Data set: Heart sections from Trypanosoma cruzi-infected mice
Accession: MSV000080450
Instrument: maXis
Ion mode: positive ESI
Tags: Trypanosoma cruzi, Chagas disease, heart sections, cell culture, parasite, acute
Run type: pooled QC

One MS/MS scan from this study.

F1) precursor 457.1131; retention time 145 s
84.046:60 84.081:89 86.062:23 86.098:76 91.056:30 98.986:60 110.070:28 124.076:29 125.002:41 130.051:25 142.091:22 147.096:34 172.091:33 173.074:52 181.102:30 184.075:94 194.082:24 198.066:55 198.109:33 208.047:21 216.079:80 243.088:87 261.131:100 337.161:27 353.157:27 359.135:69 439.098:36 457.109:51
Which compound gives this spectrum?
Ion formula probably C17H22N4O9P+. Likely class: Pteridines and derivatives. (p = 0.88).
Fragment ions: 457.109 = precursor | 439.098 = C17H20N4O8P+ (H2O lost) | 359.135 = C17H19N4O5+ (H3PO4 lost) | 198.109 = C5H16N3O5+ | 181.102 = C14H13+ | 124.076 = C7H10NO+ | 110.070 = C5H8N3+ | 91.056 = C7H7+ | 86.098 = C5H12N+ | 86.062 = C4H8NO+ | 84.081 = C5H10N+ | 84.046 = C4H6NO+
